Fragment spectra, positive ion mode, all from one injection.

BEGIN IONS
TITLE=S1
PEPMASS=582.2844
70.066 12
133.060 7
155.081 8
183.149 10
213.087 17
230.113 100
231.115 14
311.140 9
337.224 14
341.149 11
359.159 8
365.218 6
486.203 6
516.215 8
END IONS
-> Fragments with one fitting formula: 70.066 C4H8N+. Tentative formulas, best first: C28H44N3O8S+ (97% of fragment height). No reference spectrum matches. Elutes at 4.2 min.

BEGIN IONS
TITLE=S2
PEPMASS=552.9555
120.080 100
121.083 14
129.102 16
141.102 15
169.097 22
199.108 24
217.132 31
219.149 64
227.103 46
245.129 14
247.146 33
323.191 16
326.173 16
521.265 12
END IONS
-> Fragments with one fitting formula: 169.097 C8H13N2O2+, 120.080 C8H10N+. Formula: undetermined. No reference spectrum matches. Elutes at 4.4 min.

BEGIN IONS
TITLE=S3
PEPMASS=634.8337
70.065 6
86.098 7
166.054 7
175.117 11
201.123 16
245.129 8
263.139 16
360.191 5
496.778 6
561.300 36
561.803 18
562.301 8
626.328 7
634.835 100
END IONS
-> Fragments with one fitting formula: 70.065 C4H8N+. Formula: undetermined. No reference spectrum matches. Elutes at 4.5 min.

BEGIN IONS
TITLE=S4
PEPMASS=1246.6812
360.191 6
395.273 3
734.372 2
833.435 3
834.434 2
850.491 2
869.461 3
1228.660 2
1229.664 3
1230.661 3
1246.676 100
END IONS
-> Ion formula probably C56H92N15O17+. (p = 0.80). Elutes at 4.5 min.
Chance of each structure for C56H91N15O17 [M+H]+: CCC(C)C1NC(=O)C(CCCN=C(N)N)NC(=O)C(CC(C)C)NC(=O)C(C(O)C(C)C)NC(=O)C(NC(=O)C(CC(C)C)NC(=O)C2(N)CC2)C(c2ccccc2)OC(=O)C(CO)NC(=O)C(C(O)C(N)=O)NC(=O)CNC(=O)C(C(C)O)NC1=O, p=0.11 | none of these, p=0.89
Annotated peaks: 360.191: C19H26N3O4+ | 1230.661: C56H90N14O17+• | 1246.676: precursor

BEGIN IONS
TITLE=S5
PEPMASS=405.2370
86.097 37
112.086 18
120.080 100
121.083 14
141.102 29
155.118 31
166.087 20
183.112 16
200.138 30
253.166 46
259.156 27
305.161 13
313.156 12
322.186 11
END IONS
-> Fragments with one fitting formula: 155.118 C8H15N2O+, 120.080 C8H10N+, 112.086 C5H10N3+, 86.097 C5H12N+. Formula: undetermined. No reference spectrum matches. Elutes at 4.6 min.

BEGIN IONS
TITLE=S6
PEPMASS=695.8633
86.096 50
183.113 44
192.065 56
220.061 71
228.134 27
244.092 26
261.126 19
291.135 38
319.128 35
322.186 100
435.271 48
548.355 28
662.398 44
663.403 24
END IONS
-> Fragments with one fitting formula: 86.096 C5H12N+. Formula: undetermined. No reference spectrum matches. Elutes at 4.7 min.

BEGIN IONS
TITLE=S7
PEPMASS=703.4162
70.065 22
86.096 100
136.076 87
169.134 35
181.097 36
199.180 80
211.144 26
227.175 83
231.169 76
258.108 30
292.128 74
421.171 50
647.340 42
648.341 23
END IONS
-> Fragments with one fitting formula: 169.134 C9H17N2O+, 136.076 C8H10NO+, 86.096 C5H12N+, 70.065 C4H8N+. Formula: undetermined. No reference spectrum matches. Elutes at 5.2 min.

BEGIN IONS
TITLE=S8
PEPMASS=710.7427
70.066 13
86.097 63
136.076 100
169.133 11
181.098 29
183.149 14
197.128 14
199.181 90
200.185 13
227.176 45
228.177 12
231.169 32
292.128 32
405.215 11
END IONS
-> Fragments with one fitting formula: 136.076 C8H10NO+, 86.097 C5H12N+. Formula: undetermined. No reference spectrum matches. Elutes at 5.2 min.

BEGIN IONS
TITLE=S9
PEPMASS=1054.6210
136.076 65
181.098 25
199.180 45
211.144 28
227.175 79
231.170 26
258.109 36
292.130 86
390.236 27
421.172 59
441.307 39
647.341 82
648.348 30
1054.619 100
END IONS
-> Fragments with one fitting formula: 136.076 C8H10NO+. Formula: undetermined. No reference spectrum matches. Elutes at 5.2 min.

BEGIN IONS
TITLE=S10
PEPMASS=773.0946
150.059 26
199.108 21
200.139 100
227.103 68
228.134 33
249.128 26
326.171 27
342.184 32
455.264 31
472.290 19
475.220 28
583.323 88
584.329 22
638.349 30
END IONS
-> Formula: undetermined. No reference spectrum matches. Elutes at 5.2 min.

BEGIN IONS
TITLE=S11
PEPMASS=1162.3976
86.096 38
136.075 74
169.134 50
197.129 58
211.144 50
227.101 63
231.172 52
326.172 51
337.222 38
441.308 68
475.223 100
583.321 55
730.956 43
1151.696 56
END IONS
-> Fragments with one fitting formula: 136.075 C8H10NO+, 86.096 C5H12N+. Formula: undetermined. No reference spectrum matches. Elutes at 5.4 min.

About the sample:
Source given for the study: food metagenome
Acquired on: maXis
Preparation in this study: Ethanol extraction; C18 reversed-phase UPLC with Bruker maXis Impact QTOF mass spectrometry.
Sample metadata: material: food; method: C18 RP-UPLC, Bruker maXis Impact QTOF; extract: ethanol
Study: ONR - Human Diet - QTOF
Tags: food
